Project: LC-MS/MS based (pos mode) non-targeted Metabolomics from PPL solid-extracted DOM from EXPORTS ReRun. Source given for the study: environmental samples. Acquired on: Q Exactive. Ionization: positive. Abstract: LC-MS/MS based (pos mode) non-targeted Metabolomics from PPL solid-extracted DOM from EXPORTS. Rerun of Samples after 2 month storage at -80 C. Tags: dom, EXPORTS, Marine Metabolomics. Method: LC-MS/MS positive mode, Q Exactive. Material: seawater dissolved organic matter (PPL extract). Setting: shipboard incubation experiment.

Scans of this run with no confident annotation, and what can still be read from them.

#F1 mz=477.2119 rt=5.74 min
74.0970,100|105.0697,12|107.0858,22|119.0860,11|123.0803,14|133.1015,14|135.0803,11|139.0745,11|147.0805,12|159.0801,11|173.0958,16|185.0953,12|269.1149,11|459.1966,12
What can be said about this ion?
Tentative composition C25H33O9+.

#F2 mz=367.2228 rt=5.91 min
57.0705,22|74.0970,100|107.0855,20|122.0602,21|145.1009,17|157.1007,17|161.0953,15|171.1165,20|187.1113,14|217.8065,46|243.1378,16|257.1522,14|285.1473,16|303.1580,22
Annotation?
Low-mass fragments fit 122.0602 C7H8NO+, 107.0855 C8H11+, 74.0970 C4H12N+. No confident formula. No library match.

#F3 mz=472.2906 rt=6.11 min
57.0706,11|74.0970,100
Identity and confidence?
Tentative composition C24H42NO8+.
Annotated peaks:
57.0706: C4H9+
74.0970: C4H12N+

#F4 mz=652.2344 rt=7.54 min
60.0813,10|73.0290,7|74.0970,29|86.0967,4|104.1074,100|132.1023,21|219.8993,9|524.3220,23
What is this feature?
Low-mass fragments fit 132.1023 C6H14NO2+, 104.1074 C5H14NO+, 74.0970 C4H12N+, 73.0290 C3H5O2+, 60.0813 C3H10N+. Often a marker: 104.1074 (choline); isomers are possible. No confident formula. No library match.

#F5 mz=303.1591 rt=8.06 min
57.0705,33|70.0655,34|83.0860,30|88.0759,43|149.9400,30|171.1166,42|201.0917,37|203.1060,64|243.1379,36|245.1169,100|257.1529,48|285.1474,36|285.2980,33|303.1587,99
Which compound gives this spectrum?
Losses from the precursor: C2H4O2 to 243.1379, C5H8O4 to 171.1166. Low-mass fragments fit 88.0759 C4H10NO+, 83.0860 C6H11+, 70.0655 C4H8N+, 57.0705 C4H9+. Often a marker: 70.0655 (proline immonium); isomers are possible. No confident formula. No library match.

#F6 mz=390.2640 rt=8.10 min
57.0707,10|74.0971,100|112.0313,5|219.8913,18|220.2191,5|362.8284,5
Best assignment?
Tentative composition C23H36NO4+.
Annotated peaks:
57.0707: C4H9+
74.0971: C4H12N+

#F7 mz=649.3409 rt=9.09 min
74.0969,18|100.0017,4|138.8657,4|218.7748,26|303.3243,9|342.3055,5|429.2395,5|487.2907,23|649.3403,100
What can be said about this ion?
The ion is C29H54NaO14+. This ion alone may not settle the call.

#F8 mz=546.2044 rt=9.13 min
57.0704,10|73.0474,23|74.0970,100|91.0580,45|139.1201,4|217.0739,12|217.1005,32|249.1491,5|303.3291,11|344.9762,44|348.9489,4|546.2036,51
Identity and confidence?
Low-mass fragments fit 74.0970 C4H12N+, 57.0704 C4H9+. No confident formula. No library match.

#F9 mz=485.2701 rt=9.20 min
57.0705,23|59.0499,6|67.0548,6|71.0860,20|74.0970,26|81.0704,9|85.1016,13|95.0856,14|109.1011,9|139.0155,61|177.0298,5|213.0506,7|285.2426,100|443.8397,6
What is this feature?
Low-mass fragments fit 109.1011 C8H13+, 95.0856 C7H11+, 85.1016 C6H13+, 81.0704 C6H9+, 74.0970 C4H12N+, 71.0860 C5H11+, 67.0548 C5H7+. No confident formula. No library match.

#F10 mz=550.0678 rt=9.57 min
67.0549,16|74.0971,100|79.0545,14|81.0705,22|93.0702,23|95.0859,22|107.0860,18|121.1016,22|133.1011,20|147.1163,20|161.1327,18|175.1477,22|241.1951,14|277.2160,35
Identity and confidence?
Low-mass fragments fit 161.1327 C12H17+, 133.1011 C10H13+, 121.1016 C9H13+, 107.0860 C8H11+, 95.0859 C7H11+, 93.0702 C7H9+, 81.0705 C6H9+, 79.0545 C6H7+, 74.0971 C4H12N+, 67.0549 C5H7+. No confident formula. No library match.

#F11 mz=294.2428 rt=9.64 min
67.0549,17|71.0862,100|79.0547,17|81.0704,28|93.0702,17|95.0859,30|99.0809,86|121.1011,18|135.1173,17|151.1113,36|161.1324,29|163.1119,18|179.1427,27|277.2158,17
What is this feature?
A weak lead: FA 18:3;O amide, C18H31NO2, [M+H]+.
Annotated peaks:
67.0549: C5H7+
71.0862: C5H11+
79.0547: C6H7+
81.0704: C6H9+
93.0702: C7H9+
95.0859: C7H11+ loss of C11H21NO2
99.0809: C6H11O+ loss of C12H21NO
121.1011: C9H13+ loss of C9H19NO2
135.1173: C10H15+ loss of C8H17NO2
151.1113: C10H15O+ loss of C8H17NO
161.1324: C12H17+ loss of C6H15NO2
163.1119: C11H15O+ loss of C7H17NO
179.1427: C12H19O+ loss of C6H13NO

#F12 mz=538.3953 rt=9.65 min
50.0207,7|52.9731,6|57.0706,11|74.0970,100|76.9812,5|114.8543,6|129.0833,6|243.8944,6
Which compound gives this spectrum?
Low-mass fragments fit 74.0970 C4H12N+. Ranked ion formulas (unconfirmed): C27H56NO9+ (score 0.18, explains 36%). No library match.

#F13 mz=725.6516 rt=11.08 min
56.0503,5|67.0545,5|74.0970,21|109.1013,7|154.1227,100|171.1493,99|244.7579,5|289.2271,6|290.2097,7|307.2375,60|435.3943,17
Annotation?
Low-mass fragments fit 171.1493 C9H19N2O+, 154.1227 C9H16NO+, 109.1013 C8H13+, 74.0970 C4H12N+. No confident formula. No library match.

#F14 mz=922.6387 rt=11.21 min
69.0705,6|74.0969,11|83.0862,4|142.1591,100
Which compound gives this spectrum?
Low-mass fragments fit 142.1591 C9H20N+, 74.0969 C4H12N+, 69.0705 C5H9+. No confident formula. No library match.

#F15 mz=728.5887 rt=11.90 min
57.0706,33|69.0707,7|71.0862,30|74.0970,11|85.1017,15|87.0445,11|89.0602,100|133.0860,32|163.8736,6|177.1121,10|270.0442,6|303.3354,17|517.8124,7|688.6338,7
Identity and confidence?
[M+NH4]+ of C38H78O11; a weak lead is CCCCCCCCCCCCCCCCCCOCCOCCOCCOCCOCCOCCOCCOCCOCCOCCO or something close to it. Class: Organooxygen compounds.
Annotated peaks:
57.0706: C4H9+
69.0707: C5H9+
71.0862: C5H11+
85.1017: C6H13+
87.0445: C4H7O2+
Candidates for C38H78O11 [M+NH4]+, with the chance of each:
CCCCCCCCCCCCCCCCCCOCCOCCOCCOCCOCCOCCOCCOCCOCCOCCO (67%)
something else (33%)

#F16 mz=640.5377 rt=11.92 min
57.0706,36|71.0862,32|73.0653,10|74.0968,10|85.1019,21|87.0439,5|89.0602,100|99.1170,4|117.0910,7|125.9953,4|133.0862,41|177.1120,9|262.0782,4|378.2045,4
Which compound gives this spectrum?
[M+NH4]+ of C34H70O9; a weak lead is CCCCCCCCCCCCCCCCCCOCCOCCOCCOCCOCCOCCOCCOCCO or something close to it. Class: Organooxygen compounds.
Annotated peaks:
57.0706: C4H9+
71.0862: C5H11+
73.0653: C4H9O+
85.1019: C6H13+
87.0439: C4H7O2+
99.1170: C7H15+
117.0910: C6H13O2+
Candidates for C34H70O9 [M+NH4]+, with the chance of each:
CCCCCCCCCCCCCCCCCCOCCOCCOCCOCCOCCOCCOCCOCCO (61%)
something else (39%)

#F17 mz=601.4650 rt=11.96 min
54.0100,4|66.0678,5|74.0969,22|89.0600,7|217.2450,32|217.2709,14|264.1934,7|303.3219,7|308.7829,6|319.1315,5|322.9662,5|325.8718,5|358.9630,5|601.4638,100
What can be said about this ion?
Tentative composition C32H66NaO8+. This ion alone may not settle the call.

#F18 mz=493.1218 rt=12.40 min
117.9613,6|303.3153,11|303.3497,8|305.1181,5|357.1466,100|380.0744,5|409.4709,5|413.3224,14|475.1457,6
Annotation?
Ranked ion formulas (unconfirmed): C23H22N2NaO9+ (score 0.26, explains 46%). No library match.

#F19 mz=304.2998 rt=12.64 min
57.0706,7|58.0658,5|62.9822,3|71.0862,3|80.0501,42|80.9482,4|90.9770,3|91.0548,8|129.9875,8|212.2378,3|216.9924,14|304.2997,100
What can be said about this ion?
[M]+ of C21H38N; probably Cetylpyridinium, CCCCCCCCCCCCCCCC[n+]1ccccc1 or a near isomer.
Annotated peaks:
57.0706: C4H9+
58.0658: C3H8N+
71.0862: C5H11+
80.0501: C5H6N+
91.0548: C7H7+
212.2378: C14H30N+ loss of C7H8
304.2997: C21H38N+ precursor
Candidates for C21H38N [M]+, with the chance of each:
Cetylpyridinium, CCCCCCCCCCCCCCCC[n+]1ccccc1 (90%)
something else (10%)

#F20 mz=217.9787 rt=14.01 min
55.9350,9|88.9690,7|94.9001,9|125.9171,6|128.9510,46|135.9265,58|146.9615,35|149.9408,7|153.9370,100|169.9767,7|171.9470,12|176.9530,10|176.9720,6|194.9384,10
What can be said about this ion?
Likely inorganic or metal-containing ion.
